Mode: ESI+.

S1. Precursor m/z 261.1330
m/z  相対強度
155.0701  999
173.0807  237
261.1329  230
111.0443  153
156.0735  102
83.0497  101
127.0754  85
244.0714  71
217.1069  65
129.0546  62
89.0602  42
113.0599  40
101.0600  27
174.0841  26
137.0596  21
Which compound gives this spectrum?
Ion formula probably C12H21O6+. (p = 0.60). RT = 2.1 min.
Assigned peaks: 83.0497: C5H7O+ (loss of C7H14O5) | 89.0602: C4H9O2+ (loss of C8H12O4) | 111.0443: C6H7O2+ (loss of C6H14O4) | 113.0599: C6H9O2+ (loss of C6H12O4) | 127.0754: C7H11O2+ (loss of C5H10O4) | 129.0546: C6H9O3+ (loss of C6H12O3) | 173.0807: C8H13O4+ (loss of C4H8O2) | 217.1069: C10H17O5+ (loss of C2H4O) | 261.1329: precursor
Ranked candidates for C12H20O6 [M+H]+: 1,4,7,10-tetraoxacyclohexadecane-11,16-dione, O=C1CCCCC(=O)OCCOCCOCCO1, p=48% | something else, p=52%

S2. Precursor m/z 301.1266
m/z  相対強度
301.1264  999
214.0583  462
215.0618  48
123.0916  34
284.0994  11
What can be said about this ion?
Ion formula C12H22NaO7+; adduct and structure open. Another ion of the same compound would help confirm this. RT = 2.0 min

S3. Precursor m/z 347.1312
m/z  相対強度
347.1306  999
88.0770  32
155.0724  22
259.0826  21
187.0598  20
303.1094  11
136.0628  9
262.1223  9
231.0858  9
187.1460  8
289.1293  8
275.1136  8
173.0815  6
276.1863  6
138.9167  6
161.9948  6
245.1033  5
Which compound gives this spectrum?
Ion formula probably C13H24NaO9+. Another ion of the same compound would help confirm this. (p = 0.86). RT = 2.0 min.
Assigned peaks: 173.0815: C8H13O4+ (loss of C5H11NaO5) | 347.1306: precursor

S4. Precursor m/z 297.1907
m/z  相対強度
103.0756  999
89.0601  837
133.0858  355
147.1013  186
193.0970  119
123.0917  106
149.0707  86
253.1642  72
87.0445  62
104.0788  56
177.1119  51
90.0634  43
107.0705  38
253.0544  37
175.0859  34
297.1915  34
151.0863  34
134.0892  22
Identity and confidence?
Tentatively hexaethylene glycol monomethyl ether, COCCOCCOCCOCCOCCOCCO or a related isomer (C13H28O7, [M+H]+). Likely class: Organooxygen compounds. (p = 0.52). RT = 2.0 min.
Assigned peaks: 87.0445: C4H7O2+ | 89.0601: C4H9O2+ | 103.0756: C5H11O2+ (loss of C8H18O5) | 147.1013: C7H15O3+ (loss of C6H14O4) | 177.1119: C8H17O4+ (loss of C5H12O3) | 253.1642: C11H25O6+ (loss of C2H4O) | 297.1915: precursor
Ranked candidates for C13H28O7 [M+H]+: hexaethylene glycol monomethyl ether, COCCOCCOCCOCCOCCOCCO, p=45% | something else, p=55%

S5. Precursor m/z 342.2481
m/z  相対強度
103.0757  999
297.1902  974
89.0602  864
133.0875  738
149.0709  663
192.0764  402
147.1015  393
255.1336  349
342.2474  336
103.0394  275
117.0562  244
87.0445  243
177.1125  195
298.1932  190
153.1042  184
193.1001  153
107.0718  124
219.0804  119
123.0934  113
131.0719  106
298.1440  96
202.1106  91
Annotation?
Likely formula C15H32O7 ([M+NH4]+, ion C15H36NO7+). This scan alone may not settle the call. (p = 0.70). RT = 2.2 min.
Assigned peaks: 87.0445: C4H7O2+ | 89.0602: C4H9O2+ | 103.0394: C4H7O3+ | 103.0757: C5H11O2+ | 107.0718: C4H11O3+ | 117.0562: C5H9O3+ | 131.0719: C6H11O3+ | 147.1015: C7H15O3+ (loss of C8H21NO4) | 177.1125: C8H17O4+ (loss of C7H19NO3) | 297.1902: C13H29O7+ (loss of C2H7N) | 342.2474: precursor

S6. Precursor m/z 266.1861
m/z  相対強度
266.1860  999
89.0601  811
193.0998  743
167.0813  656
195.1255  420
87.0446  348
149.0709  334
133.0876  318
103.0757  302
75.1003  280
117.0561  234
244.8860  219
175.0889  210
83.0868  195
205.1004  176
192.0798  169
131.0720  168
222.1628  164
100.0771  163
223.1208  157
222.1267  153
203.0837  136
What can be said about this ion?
Ion formula C14H24N3O2+; adduct and structure open. This scan alone may not settle the call. (p = 0.97). RT = 2.0 min.
Assigned peaks: 83.0868: C6H11+ (loss of C8H13N3O2) | 87.0446: C4H7O2+ (loss of C10H17N3) | 100.0771: C5H10NO+ (loss of C9H14N2O) | 103.0757: C5H11O2+ (loss of C9H13N3) | 149.0709: C8H9N2O+ (loss of C6H15NO) | 167.0813: C8H11N2O2+ (loss of C6H13N) | 193.0998: C10H13N2O2+ (loss of C4H11N) | 222.1267: C11H16N3O2+ (loss of C3H8) | 266.1860: precursor

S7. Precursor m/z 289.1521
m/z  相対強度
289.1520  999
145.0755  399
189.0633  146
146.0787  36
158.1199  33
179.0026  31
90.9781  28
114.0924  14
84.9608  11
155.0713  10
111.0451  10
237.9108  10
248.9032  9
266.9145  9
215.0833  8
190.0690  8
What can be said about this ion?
Ion formula probably C14H22N2NaO3+. (p = 0.69). RT = 2.0 min.
Assigned peaks: 90.9781: C3NaO2+ (loss of C11H22N2O) | 158.1199: C8H16NO2+ (loss of C6H6NNaO) | 189.0633: C8H10N2NaO2+ (loss of C6H12O) | 289.1520: precursor

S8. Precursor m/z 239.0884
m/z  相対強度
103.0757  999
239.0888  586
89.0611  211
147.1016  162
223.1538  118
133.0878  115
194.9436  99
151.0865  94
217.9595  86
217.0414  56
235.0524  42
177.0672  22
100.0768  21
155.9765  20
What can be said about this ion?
[M+Na]+ of C10H16O5; best candidate, uncertain: Lactone G (AA-DEG), O=C1CCCCC(=O)OCCOCCO1. Another ion of the same compound would help confirm this. (p = 0.58). RT = 2.0 min.
Assigned peaks: 89.0611: C4H9O2+ (loss of C6H7NaO3) | 103.0757: C5H11O2+ (loss of C5H5NaO3) | 147.1016: C7H15O3+ (loss of C3HNaO2) | 239.0888: precursor

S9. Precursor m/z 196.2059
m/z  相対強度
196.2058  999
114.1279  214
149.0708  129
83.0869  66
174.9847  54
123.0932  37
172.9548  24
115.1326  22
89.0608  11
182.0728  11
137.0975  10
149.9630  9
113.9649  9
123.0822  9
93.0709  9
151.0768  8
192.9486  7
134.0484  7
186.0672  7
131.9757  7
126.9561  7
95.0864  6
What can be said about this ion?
[M+H]+ of C13H25N; probably N,N-Dicyclohexylmethylamine, CN(C1CCCCC1)C1CCCCC1 or a near isomer. (p = 0.76). RT = 2.2 min.
Assigned peaks: 83.0869: C6H11+ (loss of C7H15N) | 114.1279: C7H16N+ (loss of C6H10) | 196.2058: precursor
Ranked candidates for C13H25N [M+H]+: N,N-Dicyclohexylmethylamine, CN(C1CCCCC1)C1CCCCC1, p=48% | N-hept-6-enylcyclohexanamine, C=CCCCCCNC1CCCCC1, p=6% | something else, p=46%

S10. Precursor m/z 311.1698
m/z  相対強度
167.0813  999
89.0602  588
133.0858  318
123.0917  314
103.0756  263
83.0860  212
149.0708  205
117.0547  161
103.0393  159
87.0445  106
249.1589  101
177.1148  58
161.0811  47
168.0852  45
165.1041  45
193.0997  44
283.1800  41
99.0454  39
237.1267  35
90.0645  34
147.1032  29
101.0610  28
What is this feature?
Ion formula probably C13H27O8+. (p = 0.69). RT = 2.1 min.
Assigned peaks: 83.0860: C6H11+ | 87.0445: C4H7O2+ | 89.0602: C4H9O2+ | 103.0393: C4H7O3+ | 103.0756: C5H11O2+ | 117.0547: C5H9O3+ (loss of C8H18O5) | 161.0811: C7H13O4+ (loss of C6H14O4) | 177.1148: C8H17O4+ (loss of C5H10O4)

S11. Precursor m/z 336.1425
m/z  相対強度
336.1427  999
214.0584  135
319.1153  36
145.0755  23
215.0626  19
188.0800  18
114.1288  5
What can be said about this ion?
Likely formula C16H19N5O2 ([M+Na]+, ion C16H19N5NaO2+). (p = 0.82). RT = 2.1 min.
Assigned peaks: 188.0800: C8H11N3NaO+ (loss of C8H8N2O) | 214.0584: C9H9N3NaO2+ (loss of C7H10N2) | 319.1153: C16H16N4NaO2+ (loss of NH3) | 336.1427: precursor

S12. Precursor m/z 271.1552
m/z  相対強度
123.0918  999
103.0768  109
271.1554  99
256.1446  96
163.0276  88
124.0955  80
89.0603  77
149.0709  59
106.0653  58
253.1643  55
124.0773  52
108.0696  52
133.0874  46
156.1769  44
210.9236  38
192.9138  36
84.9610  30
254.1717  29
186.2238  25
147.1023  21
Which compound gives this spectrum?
Ion formula probably C15H19N4O+. (p = 0.54). RT = 2.1 min.
Assigned peaks: 106.0653: C7H8N+ (loss of C8H11N3O) | 123.0918: C7H11N2+ (loss of C8H8N2O) | 124.0773: C7H10NO+ (loss of C8H9N3) | 149.0709: C8H9N2O+ (loss of C7H10N2) | 271.1554: precursor
Ranked candidates for C15H18N4O [M+H]+: 1,3-bis(5-amino-2-methylphenyl)urea, Cc1ccc(N)cc1NC(=O)Nc1cc(N)ccc1C, p=23% | 1,3-bis(3-amino-4-methylphenyl)urea, Cc1ccc(NC(=O)Nc2ccc(C)c(N)c2)cc1N, p=7% | something else, p=70%

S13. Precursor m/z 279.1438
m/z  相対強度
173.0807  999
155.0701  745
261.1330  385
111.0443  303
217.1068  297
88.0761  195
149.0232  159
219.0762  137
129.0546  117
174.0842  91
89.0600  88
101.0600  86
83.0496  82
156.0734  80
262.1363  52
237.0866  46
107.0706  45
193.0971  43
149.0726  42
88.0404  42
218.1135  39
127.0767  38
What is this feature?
Tentatively O=C(CCCCC(=O)OCCOCCO)OCCO or a related isomer (C12H22O7, [M+H]+). Likely class: Fatty Acyls. (p = 0.52). RT = 2.2 min.
Assigned peaks: 83.0496: C5H7O+ (loss of C7H16O6) | 89.0600: C4H9O2+ (loss of C8H14O5) | 101.0600: C5H9O2+ (loss of C7H14O5) | 107.0706: C4H11O3+ (loss of C8H12O4) | 111.0443: C6H7O2+ (loss of C6H16O5) | 129.0546: C6H9O3+ (loss of C6H14O4) | 149.0232: C8H5O3+ (loss of C4H18O4) | 173.0807: C8H13O4+ (loss of C4H10O3) | 217.1068: C10H17O5+ (loss of C2H6O2) | 261.1330: C12H21O6+ (loss of H2O)
Ranked candidates for C12H22O7 [M+H]+: O=C(CCCCC(=O)OCCOCCO)OCCO, p=27% | 6-[2-[2-(2-hydroxyethoxy)ethoxy]ethoxy]-6-oxohexanoic acid, O=C(O)CCCCC(=O)OCCOCCOCCO, p=3% | something else, p=70%

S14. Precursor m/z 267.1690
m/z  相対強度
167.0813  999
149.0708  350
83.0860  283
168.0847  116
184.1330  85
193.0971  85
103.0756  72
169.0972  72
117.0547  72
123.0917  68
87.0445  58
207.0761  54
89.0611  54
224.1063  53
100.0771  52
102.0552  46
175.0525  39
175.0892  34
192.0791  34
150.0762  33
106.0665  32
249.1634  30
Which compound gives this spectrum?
Ion formula probably C14H23N2O3+. (p = 0.86). RT = 2.1 min.
Assigned peaks: 83.0860: C6H11+ (loss of C8H12N2O3) | 87.0445: C4H7O2+ (loss of C10H16N2O) | 100.0771: C5H10NO+ (loss of C9H13NO2) | 102.0552: C4H8NO2+ (loss of C10H15NO) | 103.0756: C5H11O2+ (loss of C9H12N2O) | 117.0547: C5H9O3+ (loss of C9H14N2) | 123.0917: C7H11N2+ (loss of C7H12O3) | 149.0708: C8H9N2O+ (loss of C6H14O2) | 167.0813: C8H11N2O2+ (loss of C6H12O) | 169.0972: C8H13N2O2+ (loss of C6H10O) | 184.1330: C10H18NO2+ (loss of C4H5NO) | 193.0971: C10H13N2O2+ (loss of C4H10O)

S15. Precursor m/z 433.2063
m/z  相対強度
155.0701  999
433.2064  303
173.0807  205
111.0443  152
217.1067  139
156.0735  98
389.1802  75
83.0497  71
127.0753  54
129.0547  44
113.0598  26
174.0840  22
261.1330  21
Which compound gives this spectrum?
[M+H]+ of C20H32O10; best candidate, uncertain: 1,4,7,14,17,20-hexaoxacyclohexacosane-8,13,21,26-tetrone, O=C1CCCCC(=O)OCCOCCOC(=O)CCCCC(=O)OCCOCCO1. Likely class: Carboxylic acids and derivatives. (p = 0.67). RT = 2.1 min.
Assigned peaks: 83.0497: C5H7O+ | 111.0443: C6H7O2+ | 127.0753: C7H11O2+ | 129.0547: C6H9O3+ | 173.0807: C8H13O4+ | 217.1067: C10H17O5+ | 389.1802: C18H29O9+ (loss of C2H4O) | 433.2064: precursor
Ranked candidates for C20H32O10 [M+H]+: 1,4,7,14,17,20-hexaoxacyclohexacosane-8,13,21,26-tetrone, O=C1CCCCC(=O)OCCOCCOC(=O)CCCCC(=O)OCCOCCO1, p=67% | something else, p=33%

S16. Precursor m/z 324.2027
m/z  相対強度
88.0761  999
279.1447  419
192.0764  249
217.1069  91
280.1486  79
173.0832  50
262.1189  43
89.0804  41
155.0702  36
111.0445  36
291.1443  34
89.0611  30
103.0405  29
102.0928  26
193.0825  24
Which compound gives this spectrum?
Ion formula C14H30NO7+; adduct and structure open. This scan alone may not settle the call. (p = 0.92). RT = 2.0 min.
Assigned peaks: 173.0832: C8H13O4+ (loss of C6H17NO3) | 279.1447: C12H23O7+ (loss of C2H7N)

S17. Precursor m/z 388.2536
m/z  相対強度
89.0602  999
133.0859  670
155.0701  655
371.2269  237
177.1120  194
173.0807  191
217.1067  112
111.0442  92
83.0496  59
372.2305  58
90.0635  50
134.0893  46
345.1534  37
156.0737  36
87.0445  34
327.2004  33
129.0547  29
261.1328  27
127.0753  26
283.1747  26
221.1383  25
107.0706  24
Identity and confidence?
[M+NH4]+ of C16H34O9; best candidate, uncertain: Octaethylene glycol, OCCOCCOCCOCCOCCOCCOCCOCCO. Likely class: Organooxygen compounds. (p = 0.54). RT = 2.1 min.
Assigned peaks: 83.0496: C5H7O+ | 89.0602: C4H9O2+ | 111.0442: C6H7O2+ | 173.0807: C8H13O4+ | 177.1120: C8H17O4+ | 371.2269: C16H35O9+ (loss of NH3)
Ranked candidates for C16H34O9 [M+NH4]+: Octaethylene glycol, OCCOCCOCCOCCOCCOCCOCCOCCO, p=54% | something else, p=46%

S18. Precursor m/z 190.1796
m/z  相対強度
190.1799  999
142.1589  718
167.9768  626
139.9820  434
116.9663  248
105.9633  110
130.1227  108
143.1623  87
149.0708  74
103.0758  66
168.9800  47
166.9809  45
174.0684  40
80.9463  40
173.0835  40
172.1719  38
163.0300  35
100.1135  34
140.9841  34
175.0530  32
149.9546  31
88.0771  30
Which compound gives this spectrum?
Likely formula C10H23NO2 ([M+H]+, ion C10H24NO2+). RT = 2.1 min

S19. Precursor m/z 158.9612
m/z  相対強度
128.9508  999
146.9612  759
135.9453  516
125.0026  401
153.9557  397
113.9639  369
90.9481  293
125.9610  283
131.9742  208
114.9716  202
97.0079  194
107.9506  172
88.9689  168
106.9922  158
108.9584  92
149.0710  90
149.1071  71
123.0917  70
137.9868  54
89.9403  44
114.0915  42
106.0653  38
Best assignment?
Reads as inorganic or metal-containing ion. (p = 0.80). RT = 2.0 min

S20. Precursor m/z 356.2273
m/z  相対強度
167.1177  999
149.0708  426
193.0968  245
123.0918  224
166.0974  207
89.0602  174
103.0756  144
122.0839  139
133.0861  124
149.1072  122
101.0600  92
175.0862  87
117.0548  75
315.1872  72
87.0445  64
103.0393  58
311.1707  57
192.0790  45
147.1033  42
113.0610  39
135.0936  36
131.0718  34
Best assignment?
Small ions: 117.0548 C5H9O3+, 89.0602 C4H9O2+, 87.0445 C4H7O2+. Commonly read as 89.0602 (polyethylene glycol unit), though other structures fit. RT = 2.1 min

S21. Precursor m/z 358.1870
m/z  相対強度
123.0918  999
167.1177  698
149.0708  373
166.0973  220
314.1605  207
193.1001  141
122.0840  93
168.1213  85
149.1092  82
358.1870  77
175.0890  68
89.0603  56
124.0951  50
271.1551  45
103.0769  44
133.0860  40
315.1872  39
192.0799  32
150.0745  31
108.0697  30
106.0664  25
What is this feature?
Likely formula C18H23N5O3 ([M+H]+, ion C18H24N5O3+). (p = 0.87). RT = 2.2 min.
Assigned peaks: 103.0769: C5H11O2+ | 123.0918: C7H11N2+ | 149.0708: C8H9N2O+ | 149.1092: C9H13N2+ | 166.0973: C8H12N3O+ (loss of C10H12N2O2) | 167.1177: C9H15N2O+ (loss of C9H9N3O2) | 175.0890: C10H11N2O+ (loss of C8H13N3O2) | 271.1551: C15H19N4O+ (loss of C3H5NO2) | 314.1605: C16H20N5O2+ (loss of C2H4O) | 358.1870: precursor

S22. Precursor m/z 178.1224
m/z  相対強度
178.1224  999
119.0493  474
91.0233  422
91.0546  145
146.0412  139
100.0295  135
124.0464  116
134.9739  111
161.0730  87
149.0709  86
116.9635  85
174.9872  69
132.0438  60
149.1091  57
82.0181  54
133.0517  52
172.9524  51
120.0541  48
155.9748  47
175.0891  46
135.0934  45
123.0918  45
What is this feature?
Ion formula C11H16NO+; adduct and structure open. This scan alone may not settle the call. RT = 1.9 min

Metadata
Species: Homo sapiens
Instrument: Q Exactive
Preparation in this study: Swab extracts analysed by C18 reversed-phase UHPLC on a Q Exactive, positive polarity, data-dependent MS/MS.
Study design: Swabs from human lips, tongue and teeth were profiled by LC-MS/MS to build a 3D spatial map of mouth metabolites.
Material: mouth swab
Method: C18 RP-UHPLC, Q Exactive, positive mode
Project: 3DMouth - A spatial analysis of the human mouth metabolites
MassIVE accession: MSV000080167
